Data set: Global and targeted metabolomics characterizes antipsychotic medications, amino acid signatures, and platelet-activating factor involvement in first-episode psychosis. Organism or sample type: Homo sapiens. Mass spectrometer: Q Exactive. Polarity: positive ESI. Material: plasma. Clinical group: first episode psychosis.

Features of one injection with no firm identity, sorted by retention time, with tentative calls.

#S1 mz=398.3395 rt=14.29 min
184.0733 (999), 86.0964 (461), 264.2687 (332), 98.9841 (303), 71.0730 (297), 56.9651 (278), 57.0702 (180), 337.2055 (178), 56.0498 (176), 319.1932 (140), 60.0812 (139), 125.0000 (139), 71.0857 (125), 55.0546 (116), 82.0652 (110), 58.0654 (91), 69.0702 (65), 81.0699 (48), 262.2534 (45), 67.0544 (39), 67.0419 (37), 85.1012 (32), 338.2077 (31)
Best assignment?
By mass alone: 86.0964 C5H12N+, 82.0652 C5H8N+, 71.0857 C5H11+, 69.0702 C5H9+, 60.0812 C3H10N+, 58.0654 C3H8N+, 57.0702 C4H9+, 56.0498 C3H6N+, 55.0546 C4H7+.

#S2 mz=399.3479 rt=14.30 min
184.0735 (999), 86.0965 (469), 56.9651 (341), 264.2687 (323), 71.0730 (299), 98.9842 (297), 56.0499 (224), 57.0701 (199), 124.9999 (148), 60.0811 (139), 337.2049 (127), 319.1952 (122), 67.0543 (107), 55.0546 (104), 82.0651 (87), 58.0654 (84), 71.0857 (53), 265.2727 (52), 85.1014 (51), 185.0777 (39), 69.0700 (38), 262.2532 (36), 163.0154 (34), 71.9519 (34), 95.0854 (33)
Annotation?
By mass alone: 86.0965 C5H12N+, 85.1014 C6H13+, 82.0651 C5H8N+, 71.0857 C5H11+, 67.0543 C5H7+, 60.0811 C3H10N+, 58.0654 C3H8N+, 57.0701 C4H9+, 56.0499 C3H6N+, 55.0546 C4H7+.

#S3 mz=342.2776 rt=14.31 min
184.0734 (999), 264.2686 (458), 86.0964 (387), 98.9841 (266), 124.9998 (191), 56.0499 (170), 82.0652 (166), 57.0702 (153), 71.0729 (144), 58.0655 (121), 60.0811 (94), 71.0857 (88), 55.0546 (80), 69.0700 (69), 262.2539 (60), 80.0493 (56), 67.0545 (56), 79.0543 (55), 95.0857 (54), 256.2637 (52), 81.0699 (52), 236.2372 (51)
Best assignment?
By mass alone: 95.0857 C7H11+, 86.0964 C5H12N+, 82.0652 C5H8N+, 81.0699 C6H9+, 80.0493 C5H6N+, 79.0543 C6H7+, 71.0857 C5H11+, 69.0700 C5H9+, 67.0545 C5H7+, 60.0811 C3H10N+, 58.0655 C3H8N+, 57.0702 C4H9+, 56.0499 C3H6N+, 55.0546 C4H7+.

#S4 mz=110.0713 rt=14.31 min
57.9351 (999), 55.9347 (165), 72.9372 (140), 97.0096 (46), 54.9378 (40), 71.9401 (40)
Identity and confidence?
Likely inorganic or metal-containing ion. Estimated probability 0.80.

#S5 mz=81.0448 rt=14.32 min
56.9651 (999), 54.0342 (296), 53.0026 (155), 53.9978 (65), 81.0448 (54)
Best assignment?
Best ion formula, uncertain: C4H5N2+. Much of the strong signal is not assigned to this ion.

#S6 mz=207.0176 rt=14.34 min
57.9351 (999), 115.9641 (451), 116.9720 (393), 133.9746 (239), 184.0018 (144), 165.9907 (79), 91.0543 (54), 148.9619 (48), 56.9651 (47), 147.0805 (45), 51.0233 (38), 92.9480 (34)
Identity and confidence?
Likely inorganic or metal-containing ion. Estimated probability 0.80.

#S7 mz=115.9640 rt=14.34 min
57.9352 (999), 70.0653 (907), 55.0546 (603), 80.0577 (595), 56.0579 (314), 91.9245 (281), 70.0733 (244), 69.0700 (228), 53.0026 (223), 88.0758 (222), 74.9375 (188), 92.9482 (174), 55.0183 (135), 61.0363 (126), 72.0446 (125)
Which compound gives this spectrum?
Probably not a sample metabolite as such: nickel adduct ion, NiC2H4NO+. Estimated probability 0.51.

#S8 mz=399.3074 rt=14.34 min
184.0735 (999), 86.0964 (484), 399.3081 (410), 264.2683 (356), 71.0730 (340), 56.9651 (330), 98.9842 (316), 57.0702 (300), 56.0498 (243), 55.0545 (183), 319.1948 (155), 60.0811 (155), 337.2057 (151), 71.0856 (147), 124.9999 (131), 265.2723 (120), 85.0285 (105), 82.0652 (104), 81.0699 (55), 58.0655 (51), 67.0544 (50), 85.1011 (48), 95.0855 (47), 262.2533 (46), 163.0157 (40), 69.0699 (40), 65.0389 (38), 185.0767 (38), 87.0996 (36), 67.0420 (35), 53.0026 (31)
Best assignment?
By mass alone: 86.0964 C5H12N+, 85.0285 C4H5O2+, 82.0652 C5H8N+, 81.0699 C6H9+, 71.0856 C5H11+, 67.0544 C5H7+, 60.0811 C3H10N+, 58.0655 C3H8N+, 57.0702 C4H9+, 56.0498 C3H6N+, 55.0545 C4H7+.

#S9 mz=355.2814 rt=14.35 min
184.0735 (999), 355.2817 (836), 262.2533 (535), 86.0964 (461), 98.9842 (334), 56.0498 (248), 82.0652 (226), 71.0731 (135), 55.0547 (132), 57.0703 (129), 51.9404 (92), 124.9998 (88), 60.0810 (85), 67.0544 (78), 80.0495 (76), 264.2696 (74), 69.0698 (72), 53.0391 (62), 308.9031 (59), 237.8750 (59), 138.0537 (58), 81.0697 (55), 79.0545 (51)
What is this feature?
By mass alone: 86.0964 C5H12N+, 82.0652 C5H8N+, 81.0697 C6H9+, 80.0495 C5H6N+, 79.0545 C6H7+, 69.0698 C5H9+, 67.0544 C5H7+, 60.0810 C3H10N+, 57.0703 C4H9+, 56.0498 C3H6N+, 55.0547 C4H7+, 53.0391 C4H5+.

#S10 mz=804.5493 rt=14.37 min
86.0964 (999, C5H12N+), 804.5505 (476, C46H79NO8P+ precursor), 184.0735 (277, C5H15NO4P+), 71.0730 (276), 67.0543 (242, C5H7+), 57.0703 (176, C4H9+), 146.9822 (169), 124.9997 (162, C2H6O4P+), 91.0544 (157, C7H7+), 81.0699 (138, C6H9+), 745.4750 (135), 621.4858 (134), 95.0856 (109, C7H11+), 79.0543 (97, C6H7+), 91.9223 (89), 71.0857 (52, C5H11+), 105.0697 (49, C8H9+), 93.0704 (43, C7H9+), 87.0999 (41), 746.4837 (37), 56.0498 (35), 65.0389 (33), 69.0698 (31)
Identity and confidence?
Likely formula C46H78NO8P ([M+H]+, ion C46H79NO8P+). This scan alone may not settle the call. Estimated probability 0.83.

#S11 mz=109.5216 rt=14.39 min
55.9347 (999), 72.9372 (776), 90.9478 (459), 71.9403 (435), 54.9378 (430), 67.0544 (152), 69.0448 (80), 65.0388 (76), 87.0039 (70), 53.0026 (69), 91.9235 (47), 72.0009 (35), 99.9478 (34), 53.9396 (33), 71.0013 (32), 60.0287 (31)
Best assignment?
Likely inorganic or metal-containing ion. Estimated probability 0.80.

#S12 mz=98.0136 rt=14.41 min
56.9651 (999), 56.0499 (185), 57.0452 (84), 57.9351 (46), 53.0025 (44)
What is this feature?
Likely inorganic or metal-containing ion. Estimated probability 0.80.

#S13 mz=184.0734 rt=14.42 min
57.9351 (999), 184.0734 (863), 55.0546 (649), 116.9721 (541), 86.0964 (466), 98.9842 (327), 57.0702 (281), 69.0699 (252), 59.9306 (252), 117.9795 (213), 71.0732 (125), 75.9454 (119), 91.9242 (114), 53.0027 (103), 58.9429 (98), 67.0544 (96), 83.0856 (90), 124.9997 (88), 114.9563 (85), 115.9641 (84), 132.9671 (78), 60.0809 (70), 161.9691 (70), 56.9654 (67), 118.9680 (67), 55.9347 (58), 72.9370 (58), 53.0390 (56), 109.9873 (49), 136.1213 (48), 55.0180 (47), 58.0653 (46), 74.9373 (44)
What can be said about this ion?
Ion formula C5H15NO4P+; adduct and structure open. This scan alone may not settle the call.

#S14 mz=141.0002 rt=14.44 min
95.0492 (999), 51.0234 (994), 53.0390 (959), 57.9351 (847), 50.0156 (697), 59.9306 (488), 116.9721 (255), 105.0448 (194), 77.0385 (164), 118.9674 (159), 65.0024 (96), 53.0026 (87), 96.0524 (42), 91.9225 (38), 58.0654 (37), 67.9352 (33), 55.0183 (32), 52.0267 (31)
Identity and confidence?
Ion formula C6H5O2S+; adduct and structure open. Much of the strong signal is not assigned to this ion.

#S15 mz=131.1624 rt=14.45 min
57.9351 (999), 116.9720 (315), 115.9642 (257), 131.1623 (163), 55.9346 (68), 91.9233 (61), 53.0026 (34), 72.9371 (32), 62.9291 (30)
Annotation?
Likely inorganic or metal-containing ion. Estimated probability 0.80.

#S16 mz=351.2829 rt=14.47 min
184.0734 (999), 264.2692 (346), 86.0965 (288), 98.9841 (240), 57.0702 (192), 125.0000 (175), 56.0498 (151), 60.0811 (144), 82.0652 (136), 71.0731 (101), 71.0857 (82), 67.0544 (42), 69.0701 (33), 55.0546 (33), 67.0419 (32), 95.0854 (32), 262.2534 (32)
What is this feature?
By mass alone: 86.0965 C5H12N+, 82.0652 C5H8N+, 71.0857 C5H11+, 60.0811 C3H10N+, 57.0702 C4H9+, 56.0498 C3H6N+.
